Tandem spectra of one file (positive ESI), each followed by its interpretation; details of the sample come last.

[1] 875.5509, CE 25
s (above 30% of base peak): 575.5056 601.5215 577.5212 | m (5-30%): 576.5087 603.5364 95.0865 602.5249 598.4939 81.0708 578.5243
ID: Ion formula C45H81NO13P+; adduct and structure open. The selected precursor is its M+1 isotope peak. The spectrum may be mixed. Retention 6.9 min.

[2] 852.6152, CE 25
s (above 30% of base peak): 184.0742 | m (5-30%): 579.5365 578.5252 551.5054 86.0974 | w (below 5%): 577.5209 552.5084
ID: Probably PC 40:5;O, C48H86NO9P, as [M+H]+. The spectrum may be mixed. Retention 6.9 min.
Assigned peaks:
  86.0974 C5H12N+
  184.0742 C5H15NO4P+

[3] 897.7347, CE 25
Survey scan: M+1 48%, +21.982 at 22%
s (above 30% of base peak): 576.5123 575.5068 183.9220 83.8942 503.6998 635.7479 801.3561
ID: Best ion formula, uncertain: C55H102KO6+. Another ion of the same compound would help confirm this. Retention 7.0 min.

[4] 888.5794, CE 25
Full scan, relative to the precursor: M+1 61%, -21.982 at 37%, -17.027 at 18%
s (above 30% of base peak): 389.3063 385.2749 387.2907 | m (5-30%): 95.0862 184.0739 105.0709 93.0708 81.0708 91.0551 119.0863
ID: Ion formula C50H83NO10P+; adduct and structure open. Retention 7.1 min.

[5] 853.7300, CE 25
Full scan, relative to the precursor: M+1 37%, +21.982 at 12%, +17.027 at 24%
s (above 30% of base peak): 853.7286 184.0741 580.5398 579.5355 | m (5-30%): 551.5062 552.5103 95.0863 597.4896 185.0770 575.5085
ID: Low-mass fragments fit 95.0863 C7H11+. Retention 7.1 min.

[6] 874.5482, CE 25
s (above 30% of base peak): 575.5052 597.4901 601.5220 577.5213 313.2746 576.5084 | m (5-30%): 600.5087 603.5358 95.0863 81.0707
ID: Best ion formula, uncertain: C45H81NO13P+. Another ion of the same compound would help confirm this. The spectrum may be mixed. Retention 7.1 min.
Assigned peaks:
  81.0707 C6H9+
  95.0863 C7H11+
  597.4901 C32H70O7P+
  601.5220 C39H69O4+

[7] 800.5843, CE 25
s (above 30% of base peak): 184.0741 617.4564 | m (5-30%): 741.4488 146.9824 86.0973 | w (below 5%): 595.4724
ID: Ion C44H83NO9P+, likely [M+H]+ of C44H82NO9P; structure open. Likely class: Glycerophospholipids. The spectrum may be mixed. Retention 7.2 min.
Assigned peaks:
  86.0973 C5H12N+
  184.0741 C5H15NO4P+

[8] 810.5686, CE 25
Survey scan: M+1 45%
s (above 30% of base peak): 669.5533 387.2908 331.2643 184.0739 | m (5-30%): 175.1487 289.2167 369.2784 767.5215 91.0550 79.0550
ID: Best ion formula, uncertain: C45H81NO9P+. Likely class: Glycerophospholipids. Retention 7.2 min.
Assigned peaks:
  79.0550 C6H7+
  91.0550 C7H7+
  175.1487 C13H19+
  184.0739 C5H15NO4P+
  369.2784 C18H42O5P+
  669.5533 C43H73O5+

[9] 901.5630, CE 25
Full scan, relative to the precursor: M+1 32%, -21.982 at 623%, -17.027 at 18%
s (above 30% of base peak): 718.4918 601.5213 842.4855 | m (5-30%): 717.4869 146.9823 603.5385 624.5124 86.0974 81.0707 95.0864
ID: Best ion formula, uncertain: C47H83NO13P+. The selected precursor is its M+1 isotope peak. Retention 7.3 min.

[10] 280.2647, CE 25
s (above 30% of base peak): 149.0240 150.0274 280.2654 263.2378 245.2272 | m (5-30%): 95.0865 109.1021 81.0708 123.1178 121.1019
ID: Ion formula C18H34NO+; adduct and structure open. The spectrum may be mixed. Retention 7.4 min.

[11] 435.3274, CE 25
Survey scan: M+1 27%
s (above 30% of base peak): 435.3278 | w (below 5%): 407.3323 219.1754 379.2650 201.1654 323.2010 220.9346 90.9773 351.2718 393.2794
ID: Best ion formula, uncertain: C30H43O2+. Retention 7.5 min.

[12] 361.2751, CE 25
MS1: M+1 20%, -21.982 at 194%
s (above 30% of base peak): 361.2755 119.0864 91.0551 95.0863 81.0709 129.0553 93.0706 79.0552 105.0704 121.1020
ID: Ion C23H37O3+, likely [M+H]+ of C23H36O3; structure open. Likely class: Fatty Acyls. Retention 7.5 min.
Assigned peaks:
  79.0552 C6H7+
  81.0709 C6H9+
  91.0551 C7H7+
  93.0706 C7H9+
  95.0863 C7H11+
  105.0704 C8H9+
  119.0864 C9H11+
  129.0553 C6H9O3+
  361.2755 C23H37O3+ precursor
Ranked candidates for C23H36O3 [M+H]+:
  O-Arachidonoyl Glycidol, CCCCCC=CCC=CCC=CCC=CCCCC(=O)OCC1CO1 (0.17)
  none of these (0.83)

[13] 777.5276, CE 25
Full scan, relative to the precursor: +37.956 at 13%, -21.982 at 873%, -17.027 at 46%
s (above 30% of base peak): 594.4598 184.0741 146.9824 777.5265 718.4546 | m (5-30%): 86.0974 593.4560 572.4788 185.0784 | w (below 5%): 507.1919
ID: Probably PC 34:4, C42H76NO8P, as [M+Na]+. The selected precursor is its M+1 isotope peak. Retention 7.6 min.

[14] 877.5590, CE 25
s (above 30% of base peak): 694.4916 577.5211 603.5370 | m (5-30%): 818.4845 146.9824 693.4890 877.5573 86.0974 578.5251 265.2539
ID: Probably PC 42:10, C50H80NO8P, as [M+Na]+. The selected precursor is its M+1 isotope peak. The spectrum may be mixed. Retention 7.6 min.

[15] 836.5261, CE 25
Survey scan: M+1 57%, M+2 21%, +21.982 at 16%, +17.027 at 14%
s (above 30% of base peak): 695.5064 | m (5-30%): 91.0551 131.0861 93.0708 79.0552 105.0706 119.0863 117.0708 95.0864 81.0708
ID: Ion formula C49H75NO8P+; adduct and structure open. Retention 7.6 min.

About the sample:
MS platform: Thermo Q Exactive Plus Orbitrap
Method: positive mode, reversed phase C18
Run type: pooled QC
Sample: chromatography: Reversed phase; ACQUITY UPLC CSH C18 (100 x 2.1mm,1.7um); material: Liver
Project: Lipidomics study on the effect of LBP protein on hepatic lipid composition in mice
